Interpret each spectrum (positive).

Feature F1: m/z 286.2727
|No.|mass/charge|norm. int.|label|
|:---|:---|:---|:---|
|1|268.263|999|C17H34NO+ loss of H2O|
|2|238.253|232|C16H32N+ loss of CH4O2|
|3|250.253|175|C17H32N+ loss of 2 H2O|
|4|56.050|88|C3H6N+|
|5|95.085|84|C7H11+|
|6|81.070|79|C6H9+|
|7|83.085|60|C6H11+|
|8|69.070|58|C5H9+|
|9|67.054|46|C5H7+|
|10|109.101|46|C8H13+|
|11|97.101|44|C7H13+|
|12|93.070|38||
|13|121.101|37||
|14|57.070|36||
|15|79.054|32||
|16|71.086|31||
|17|135.117|31||
|18|107.085|31||
Result: Ion C17H36NO2+, likely [M+H]+ of C17H35NO2; structure open. Class: Organooxygen compounds. Confidence 0.98. tR 351 s.

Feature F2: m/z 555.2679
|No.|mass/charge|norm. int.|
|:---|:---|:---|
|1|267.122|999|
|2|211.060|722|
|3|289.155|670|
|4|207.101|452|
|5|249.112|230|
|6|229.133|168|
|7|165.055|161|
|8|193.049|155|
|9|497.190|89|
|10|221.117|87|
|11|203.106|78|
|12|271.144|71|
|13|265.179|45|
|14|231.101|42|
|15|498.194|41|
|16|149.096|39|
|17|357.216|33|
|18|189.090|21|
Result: Formula candidates: C30H39N2O8+, score 0.53. Assuming C30H39N2O8+: assigned ions: 289.155 C16H21N2O3+, 271.144 C16H19N2O2+, 267.122 C14H19O5+, 265.179 C16H25O3+, 249.112 C14H17O4+, 231.101 C14H15O3+, 229.133 C14H17N2O+, 221.117 C13H17O3+, 211.060 C10H11O5+, 207.101 C12H15O3+, 203.106 C13H15O2+, 193.049 C10H9O4+, 165.055 C9H9O3+. tR 380 s.

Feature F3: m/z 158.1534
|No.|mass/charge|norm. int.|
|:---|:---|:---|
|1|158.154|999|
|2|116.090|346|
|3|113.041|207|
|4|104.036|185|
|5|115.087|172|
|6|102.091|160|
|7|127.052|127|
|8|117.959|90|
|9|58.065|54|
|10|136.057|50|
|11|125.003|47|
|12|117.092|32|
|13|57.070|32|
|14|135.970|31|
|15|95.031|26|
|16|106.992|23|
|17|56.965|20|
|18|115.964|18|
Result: Tentative composition C9H20NO+. tR 338 s.

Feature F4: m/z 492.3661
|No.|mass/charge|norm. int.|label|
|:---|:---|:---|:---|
|1|100.076|999|C5H10NO+|
|2|456.347|817|C29H46NO3+ loss of 2 H2O|
|3|118.086|354|C5H12NO2+|
|4|339.268|228||
|5|200.128|125|C10H18NO3+|
|6|321.257|123||
|7|215.179|89|C16H23+|
|8|101.060|50|C5H9O2+|
|9|474.357|40|C29H48NO4+ loss of H2O|
|10|294.206|39||
|11|229.159|37||
|12|201.164|35||
|13|243.211|34||
|14|229.195|34||
|15|161.132|33||
|16|438.336|32||
|17|320.221|28||
|18|135.117|28||
Result: [M+H]+ of C29H49NO5; probably Val-DCA, CC(C)C(NC(=O)CCC(C)C1CCC2C3CCC4CC(O)CCC4(C)C3CC(O)C12C)C(=O)O or a near isomer. Class: Steroids and steroid derivatives. Confidence 0.70. tR 362 s.

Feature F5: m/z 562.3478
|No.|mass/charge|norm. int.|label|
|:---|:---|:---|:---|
|1|562.350|999|precursor|
|2|544.340|194|C33H47NNaO4+ loss of H2O|
|3|188.068|170|C9H11NNaO2+|
|4|415.281|19|C24H40NaO4+|
|5|493.033|16||
|6|475.199|16||
|7|278.015|15||
Result: [M+Na]+ of C33H49NO5; best candidate, uncertain: Phe-DCA, CC(CCC(=O)NC(Cc1ccccc1)C(=O)O)C1CCC2C3CCC4CC(O)CCC4(C)C3CC(O)C12C. Class: Steroids and steroid derivatives. Another ion of the same compound would help confirm this. Confidence 0.68. tR 382 s.

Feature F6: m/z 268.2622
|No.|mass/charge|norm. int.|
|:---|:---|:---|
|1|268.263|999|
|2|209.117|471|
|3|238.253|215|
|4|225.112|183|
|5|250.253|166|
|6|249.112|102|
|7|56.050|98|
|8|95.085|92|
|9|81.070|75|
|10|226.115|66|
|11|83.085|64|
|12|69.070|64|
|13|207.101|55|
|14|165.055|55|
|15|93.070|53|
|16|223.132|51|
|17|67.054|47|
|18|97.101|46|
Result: Composition C17H34NO+; not identified further. tR 351 s.

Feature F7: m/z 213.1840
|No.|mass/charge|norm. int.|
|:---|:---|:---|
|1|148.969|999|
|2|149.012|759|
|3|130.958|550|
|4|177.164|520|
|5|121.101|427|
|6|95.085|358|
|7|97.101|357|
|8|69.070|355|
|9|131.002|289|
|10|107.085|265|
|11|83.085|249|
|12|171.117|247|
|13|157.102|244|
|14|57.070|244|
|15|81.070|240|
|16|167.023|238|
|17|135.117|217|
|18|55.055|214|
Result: Composition C13H25O2+; not identified further. tR 371 s.

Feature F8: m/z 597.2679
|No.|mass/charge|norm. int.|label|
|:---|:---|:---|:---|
|1|265.133|999|C17H17N2O+|
|2|253.133|975|C16H17N2O+|
|3|148.076|822|C9H10NO+|
|4|400.202|817|C25H26N3O2+|
|5|281.128|511|C17H17N2O2+|
|6|166.086|287|C9H12NO2+|
|7|255.149|201|C16H19N2O+|
|8|239.118|188|C15H15N2O+|
|9|146.060|172|C9H8NO+|
|10|120.081|158|C8H10N+|
|11|358.191|152|C23H24N3O+|
|12|164.071|146|C9H10NO2+|
|13|444.191|133|C26H26N3O4+|
|14|385.178|121|C24H23N3O2+•|
|15|250.110|120|C16H14N2O+•|
|16|251.118|118|C16H15N2O+|
|17|241.133|105|C15H17N2O+|
|18|388.200|95|C24H26N3O2+|
Result: Tentative composition C34H37N4O6+. Class: Tetrapyrroles and derivatives. Confidence 0.89. tR 343 s.

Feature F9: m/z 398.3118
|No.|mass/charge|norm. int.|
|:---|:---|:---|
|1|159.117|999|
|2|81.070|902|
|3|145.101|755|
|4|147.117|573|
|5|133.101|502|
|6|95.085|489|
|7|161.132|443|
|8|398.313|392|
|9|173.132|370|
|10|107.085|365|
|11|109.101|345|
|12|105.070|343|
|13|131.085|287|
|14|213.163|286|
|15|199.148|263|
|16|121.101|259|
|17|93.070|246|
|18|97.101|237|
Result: Tentative composition C27H41O2+. What was isolated is the M+1 isotope of that ion. Confidence 0.75. tR 379 s.

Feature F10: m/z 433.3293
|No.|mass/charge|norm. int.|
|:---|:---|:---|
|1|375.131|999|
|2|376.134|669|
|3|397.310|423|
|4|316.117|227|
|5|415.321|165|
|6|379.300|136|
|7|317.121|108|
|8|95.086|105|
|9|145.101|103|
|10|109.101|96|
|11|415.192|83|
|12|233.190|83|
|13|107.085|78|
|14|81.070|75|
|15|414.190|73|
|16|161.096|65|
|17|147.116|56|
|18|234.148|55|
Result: Composition C27H45O4+; not identified further. tR 347 s.

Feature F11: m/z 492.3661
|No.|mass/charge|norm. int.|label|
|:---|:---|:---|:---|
|1|100.076|999|C5H10NO+|
|2|456.346|492|C29H46NO3+ loss of 2 H2O|
|3|118.086|350|C5H12NO2+|
|4|339.269|218||
|5|200.128|137|C10H18NO3+|
|6|321.257|99||
|7|215.179|89|C16H23+|
|8|201.164|40|C15H21+|
|9|101.060|37||
|10|229.158|37||
|11|149.132|33||
|12|474.355|30||
|13|121.101|28||
|14|295.244|27||
|15|357.277|27||
|16|161.133|25||
|17|81.070|24||
|18|211.148|23||
Result: [M+H]+ of C29H49NO5; probably Val-DCA, CC(C)C(NC(=O)CCC(C)C1CCC2C3CCC4CC(O)CCC4(C)C3CC(O)C12C)C(=O)O or a near isomer. Class: Steroids and steroid derivatives. Confidence 0.70. tR 332 s.

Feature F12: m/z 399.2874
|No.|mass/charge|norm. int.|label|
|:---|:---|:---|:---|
|1|381.277|999||
|2|95.085|535|C7H11+|
|3|399.288|456|precursor|
|4|107.085|404|C8H11+|
|5|145.101|400|C11H13+|
|6|109.101|380|C8H13+|
|7|147.116|375|C11H15+|
|8|81.070|311|C6H9+|
|9|239.179|299|C18H23+|
|10|341.246|282|C23H33O2+ loss of C3H6O|
|11|287.201|280|C19H27O2+|
|12|159.117|276|C12H15+|
|13|85.028|185|C4H5O2+|
|14|173.133|172|C13H17+|
|15|197.132|166|C15H17+|
|16|199.148|166|C15H19+|
|17|213.163|161|C16H21+|
|18|131.086|156|C10H11+|
Result: Composition C26H39O3+; not identified further. Class: Steroids and steroid derivatives. Confidence 1.00. tR 383 s.
Possible structures for C26H42O5 [M+H-2H2O]+ (probability): CC=C1C(O)C2C(CC(O)C3(C)C(C(C)CCC(=O)O)CCC23)C2(C)CCC(O)CC12: 10%; none of these: 90%

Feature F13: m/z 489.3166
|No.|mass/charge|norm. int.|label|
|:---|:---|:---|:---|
|1|471.308|999|C27H44NaO5+ loss of H2O|
|2|427.318|834|C26H44NaO3+ loss of CH2O3|
|3|489.318|813|precursor|
|4|115.087|131||
|5|156.077|83||
|6|110.071|68||
|7|443.311|59||
|8|445.329|24||
Result: Ion C27H46NaO6+, likely [M+Na]+ of C27H46O6; structure open. Class: Steroids and steroid derivatives. Confidence 0.94. tR 362 s.
Possible structures for C27H46O6 [M+Na]+ (probability): CC(CCC(O)C(C)C(=O)O)C1CCC2C3C(O)CC4CC(O)CCC4(C)C3CC(O)C12C: 7%; CC(CCCC(C)(O)C(=O)O)C1CCC2C3C(O)CC4CC(O)CCC4(C)C3CC(O)C12C: 5%; none of these: 88%

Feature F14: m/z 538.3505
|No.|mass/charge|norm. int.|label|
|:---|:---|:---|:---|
|1|309.257|999|C23H33+|
|2|166.086|436|C9H12NO2+|
|3|145.101|346|C11H13+|
|4|355.262|309|C24H35O2+|
|5|120.081|297|C8H10N+|
|6|337.252|205|C24H33O+|
|7|149.132|122|C11H17+|
|8|319.241|100|C24H31+|
|9|215.179|77|C16H23+|
|10|245.154|60|C16H21O2+|
|11|201.164|57|C15H21+|
|12|199.148|55|C15H19+|
|13|213.164|51|C16H21+|
|14|147.117|49|C11H15+|
|15|161.132|49|C12H17+|
|16|227.179|44|C17H23+|
|17|255.174|40||
|18|373.274|36||
Result: Ion C33H48NO5+, likely [M+H]+ of C33H47NO5; structure open. Class: Steroids and steroid derivatives. Confidence 0.88. tR 383 s.
Possible structures for C33H47NO5 [M+H]+ (probability): CC(CCC(=O)NC(Cc1ccccc1)C(=O)O)C1CCC2C3CCC4CC(O)CCC4(C)C3CC(=O)C12C (in silico): 18%; none of these: 82%

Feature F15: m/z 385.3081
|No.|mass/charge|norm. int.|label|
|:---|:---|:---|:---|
|1|367.299|999|C26H39O+ loss of H2O|
|2|349.289|898|C26H37+ loss of 2 H2O|
|3|201.164|405|C15H21+|
|4|187.148|347|C14H19+|
|5|113.096|276|C7H13O+|
|6|213.164|194|C16H21+|
|7|385.309|179|precursor|
|8|295.242|179|C22H31+ loss of C4H10O2|
|9|241.195|169|C18H25+|
|10|239.179|162|C18H23+|
|11|173.133|152|C13H17+|
|12|161.133|140|C12H17+|
|13|147.117|126|C11H15+|
|14|227.178|125|C17H23+|
|15|109.102|123|C8H13+|
|16|159.117|117|C12H15+|
|17|189.164|114|C14H21+|
|18|135.117|112|C10H15+|
Result: Tentatively CCC(=O)CCC(C)C1CCC2C3C(O)CC4CC(O)CCC4(C)C3CC(O)C12C or a related isomer (C26H44O4, [M+H-2H2O]+). Class: Steroids and steroid derivatives. Confidence 0.51. tR 352 s.
Possible structures for C26H44O4 [M+H-2H2O]+ (probability): CCC(=O)CCC(C)C1CCC2C3C(O)CC4CC(O)CCC4(C)C3CC(O)C12C: 27%; CC(=O)CCC(C)C1CCC2C3C(O)CC4(C)CC(O)CCC4(C)C3CC(O)C12C: 5%; none of these: 68%

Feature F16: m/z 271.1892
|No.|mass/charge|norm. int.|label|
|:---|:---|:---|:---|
|1|189.164|999|C14H21+ loss of CH6O4|
|2|235.169|720|C15H23O2+ loss of 2 H2O|
|3|217.159|550|C15H21O+ loss of 3 H2O|
|4|248.123|460||
|5|95.086|220|C7H11+|
|6|207.175|202|C14H23O+ loss of CH2O2 + H2O|
|7|109.101|183|C8H13+|
|8|199.148|148|C15H19+ loss of H8O4|
|9|81.070|127|C6H9+|
|10|230.248|122||
|11|177.127|108|C12H17O+ loss of C3H10O3|
|12|147.117|105|C11H15+|
|13|123.081|90|C8H11O+|
|14|125.060|89|C7H9O2+|
|15|137.096|84|C9H13O+|
|16|107.086|83|C8H11+|
|17|83.085|79|C6H11+|
|18|87.026|78||
Result: Tentatively the lipid FA 15:2;O2 (C15H26O4, [M+H]+). Confidence 0.51. tR 345 s.

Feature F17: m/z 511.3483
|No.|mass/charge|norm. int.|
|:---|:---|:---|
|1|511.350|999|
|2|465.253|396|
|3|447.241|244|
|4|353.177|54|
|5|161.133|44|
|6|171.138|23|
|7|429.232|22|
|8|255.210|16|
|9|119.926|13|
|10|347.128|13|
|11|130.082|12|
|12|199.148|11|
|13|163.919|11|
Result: Fragments with one fitting formula: 171.138 C10H19O2+, 161.133 C12H17+. tR 353 s.

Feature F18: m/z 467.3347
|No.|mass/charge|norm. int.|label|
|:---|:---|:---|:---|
|1|395.294|999|C27H39O2+ loss of H8O4|
|2|396.298|642||
|3|377.284|416|C27H37O+ loss of H10O5|
|4|313.216|407||
|5|287.200|403||
|6|413.305|305|C27H41O3+ loss of 3 H2O|
|7|414.307|254||
|8|145.101|250|C11H13+|
|9|251.179|245|C19H23+|
|10|378.288|214||
|11|295.205|205||
|12|339.268|178|C24H35O+|
|13|169.101|177|C13H13+|
|14|235.169|163|C15H23O2+|
|15|314.219|160||
|16|321.258|155|C24H33+|
|17|143.086|152|C11H11+|
|18|269.190|148||
Result: Tentatively CC(CCCC(C)C1CCC2C3C(O)CC4CC(O)C(O)CC4(C)C3CC(O)C12C)C(=O)O or a related isomer (C27H46O6, [M+H]+). Class: Steroids and steroid derivatives. Confidence 0.56. tR 376 s.
Possible structures for C27H46O6 [M+H]+ (probability): CC(CCCC(C)C1CCC2C3C(O)CC4CC(O)CC(O)C4(C)C3CC(O)C12C)C(=O)O: 15%; CC(CCCC(C)C1CCC2C3C(O)CC4CC(O)C(O)CC4(C)C3CC(O)C12C)C(=O)O: 13%; CC(CC(O)CC(C)C1CCC2C3C(O)CC4CC(O)CCC4(C)C3CC(O)C12C)C(=O)O: 12%; CC(CCCC(C)C1CCC2C3C(O)C(O)C4CC(O)CCC4(C)C3CC(O)C12C)C(=O)O: 5%; none of these: 55%

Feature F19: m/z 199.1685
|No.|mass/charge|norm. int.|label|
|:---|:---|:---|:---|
|1|163.148|999|C12H19+ loss of 2 H2O|
|2|128.951|881||
|3|83.085|696|C6H11+|
|4|125.002|594||
|5|97.101|542|C7H13+|
|6|107.085|479|C8H11+ loss of C4H12O2|
|7|81.070|467|C6H9+|
|8|158.003|450||
|9|146.961|436||
|10|115.964|431||
|11|117.960|397||
|12|121.101|349|C9H13+ loss of C3H10O2|
|13|69.070|343|C5H9+|
|14|158.154|323||
|15|158.961|320||
|16|74.096|304||
|17|181.159|304|C12H21O+ loss of H2O|
|18|106.992|300||
Result: Tentatively 5-Dodecanolide, CCCCCCCC1CCCC(=O)O1 or a related isomer (C12H22O2, [M+H]+). Confidence 0.62. tR 343 s.
Possible structures for C12H22O2 [M+H]+ (probability): 5-Dodecanolide, CCCCCCCC1CCCC(=O)O1: 35%; 7-Hexyloxepan-2-one, CCCCCCC1CCCCC(=O)O1: 14%; gamma-Dodecalactone, CCCCCCCCC1CCC(=O)O1: 8%; none of these: 43%

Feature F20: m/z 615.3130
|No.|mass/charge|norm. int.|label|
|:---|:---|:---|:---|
|1|313.152|999|C16H22N2NaO3+|
|2|202.084|632|C10H13NNaO2+|
|3|325.152|362|C17H22N2NaO3+|
|4|146.058|56|C7H9NNaO+|
|5|281.162|56|C16H22N2NaO+|
|6|490.231|38||
|7|190.084|34||
Result: Likely Urobilinogen, CCC1=C(C)C(Cc2[nH]c(Cc3[nH]c(CC4NC(=O)C(C)=C4CC)c(C)c3CCC(=O)O)c(CCC(=O)O)c2C)NC1=O (C33H44N4O6, [M+Na]+). Class: Tetrapyrroles and derivatives. Confidence 0.74. tR 341 s.
Possible structures for C33H44N4O6 [M+Na]+ (probability): Urobilinogen, CCC1=C(C)C(Cc2[nH]c(Cc3[nH]c(CC4NC(=O)C(C)=C4CC)c(C)c3CCC(=O)O)c(CCC(=O)O)c2C)NC1=O: 74%; CCC1=C(C)C(Cc2[nH]c(Cc3[nH]c(CC4NC(=O)C(CC)=C4C)c(C)c3CCC(=O)O)c(CCC(=O)O)c2C)NC1=O: 8%; none of these: 18%

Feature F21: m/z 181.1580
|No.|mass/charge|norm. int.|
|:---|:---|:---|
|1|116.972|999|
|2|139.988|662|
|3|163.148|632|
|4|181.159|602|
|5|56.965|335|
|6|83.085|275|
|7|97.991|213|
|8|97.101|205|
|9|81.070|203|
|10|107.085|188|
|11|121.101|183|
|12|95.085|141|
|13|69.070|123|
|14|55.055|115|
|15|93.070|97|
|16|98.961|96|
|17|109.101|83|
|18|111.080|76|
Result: Composition C12H21O+; not identified further. tR 344 s.

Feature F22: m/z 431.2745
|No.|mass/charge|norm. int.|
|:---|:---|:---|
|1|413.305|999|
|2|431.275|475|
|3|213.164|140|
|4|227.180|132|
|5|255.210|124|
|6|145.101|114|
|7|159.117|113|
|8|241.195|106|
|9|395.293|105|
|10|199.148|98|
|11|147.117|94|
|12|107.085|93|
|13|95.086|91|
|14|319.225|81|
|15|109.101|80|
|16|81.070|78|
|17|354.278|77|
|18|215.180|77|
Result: Ion C24H40NaO5+, likely [M+Na]+ of C24H40O5; structure open. tR 340 s.

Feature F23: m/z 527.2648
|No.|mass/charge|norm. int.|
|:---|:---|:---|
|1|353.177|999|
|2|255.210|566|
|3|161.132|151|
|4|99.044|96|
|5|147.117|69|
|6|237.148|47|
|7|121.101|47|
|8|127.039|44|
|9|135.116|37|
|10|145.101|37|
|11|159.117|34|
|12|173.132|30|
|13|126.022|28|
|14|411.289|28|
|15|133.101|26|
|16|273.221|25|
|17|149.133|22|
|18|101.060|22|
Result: Fragments with one fitting formula: 161.132 C12H17+, 147.117 C11H15+, 99.044 C5H7O2+. Formula candidates: C29H40N2O5P+, score 0.39; C27H43O8S+, score 0.32. tR 369 s.

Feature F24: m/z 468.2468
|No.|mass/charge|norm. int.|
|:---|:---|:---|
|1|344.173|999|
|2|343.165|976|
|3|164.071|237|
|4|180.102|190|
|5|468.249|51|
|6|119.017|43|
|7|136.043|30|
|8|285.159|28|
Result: Formula candidates: C26H34N3O5+, score 0.72. The first would be C26H33N3O5 as [M+H]+. Assuming C26H34N3O5+: peaks explained: 343.165 C19H23N2O4+, 180.102 C10H14NO2+, 164.071 C9H10NO2+. tR 350 s.

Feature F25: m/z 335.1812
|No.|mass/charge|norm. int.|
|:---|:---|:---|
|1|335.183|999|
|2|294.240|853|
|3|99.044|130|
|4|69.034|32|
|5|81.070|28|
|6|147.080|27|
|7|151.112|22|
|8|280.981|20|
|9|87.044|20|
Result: Tentative composition C17H28NaO5+. Another ion of the same compound would help confirm this. tR 339 s.

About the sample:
Organism or sample type: Panthera leo
Mass spectrometer: Q Exactive
Study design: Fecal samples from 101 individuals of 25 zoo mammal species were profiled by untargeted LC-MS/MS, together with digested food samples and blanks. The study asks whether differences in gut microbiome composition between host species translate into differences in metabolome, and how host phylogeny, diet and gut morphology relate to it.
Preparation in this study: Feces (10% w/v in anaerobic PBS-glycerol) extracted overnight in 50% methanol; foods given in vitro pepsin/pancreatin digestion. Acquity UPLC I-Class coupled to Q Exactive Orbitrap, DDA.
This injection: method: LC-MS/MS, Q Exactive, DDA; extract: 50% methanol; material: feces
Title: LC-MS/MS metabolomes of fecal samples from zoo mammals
Tags: Feces
Accession: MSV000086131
